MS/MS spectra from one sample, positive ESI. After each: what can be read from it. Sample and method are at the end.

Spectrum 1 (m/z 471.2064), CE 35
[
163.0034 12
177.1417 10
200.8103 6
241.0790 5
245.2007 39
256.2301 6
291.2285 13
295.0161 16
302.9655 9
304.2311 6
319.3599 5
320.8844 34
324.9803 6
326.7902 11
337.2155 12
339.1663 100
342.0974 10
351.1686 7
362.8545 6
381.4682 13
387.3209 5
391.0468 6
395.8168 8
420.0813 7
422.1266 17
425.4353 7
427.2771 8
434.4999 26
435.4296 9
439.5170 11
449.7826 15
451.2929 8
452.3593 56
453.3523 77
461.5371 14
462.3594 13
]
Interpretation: Tentative composition C19H35O13+. Much of the strong signal is not assigned to this ion. RT 1943 s.

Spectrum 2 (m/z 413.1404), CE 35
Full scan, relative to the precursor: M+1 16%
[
162.0251 1
251.1249 3
267.1744 5
268.1831 3
281.1097 100 C8H17N4O7+ loss of C7H4N2O
309.2411 4
395.0354 3
]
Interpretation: [M+H]+ of C15H20N6O8; best candidate, uncertain: N6-Threonylcarbamoyladenosine, CC(O)C(NC(=O)Nc1ncnc2c1ncn2C1OC(CO)C(O)C1O)C(=O)O. This scan alone may not settle the call. RT 1944 s.
Possible structures for C15H20N6O8 [M+H]+ (probability): N6-Threonylcarbamoyladenosine, CC(O)C(NC(=O)Nc1ncnc2c1ncn2C1OC(CO)C(O)C1O)C(=O)O: 0.61; other: 0.39

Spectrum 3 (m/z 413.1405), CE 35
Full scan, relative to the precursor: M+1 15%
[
267.1661 4
268.1616 8
269.1356 2
281.1199 100 C7H17N6O6+ loss of C8H4O2
282.1139 48
294.1478 2
395.1689 1
396.2296 2
]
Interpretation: [M+H]+ of C15H20N6O8; best candidate, uncertain: N6-Threonylcarbamoyladenosine, CC(O)C(NC(=O)Nc1ncnc2c1ncn2C1OC(CO)C(O)C1O)C(=O)O. This scan alone may not settle the call. RT 1948 s.
Possible structures for C15H20N6O8 [M+H]+ (probability): N6-Threonylcarbamoyladenosine, CC(O)C(NC(=O)Nc1ncnc2c1ncn2C1OC(CO)C(O)C1O)C(=O)O: 0.61; other: 0.39

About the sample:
Listed for the study as a whole: Petroselinum crispum, blank sample
Mass spectrometer: LTQ-FT (Thermo Fisher Scientific)
Sample metadata: tissue: root; organism: Petroselinum crispum; cultivar: Paramount; treatment: cultivation shelf grown
Project: LC-MS analysis of parsley
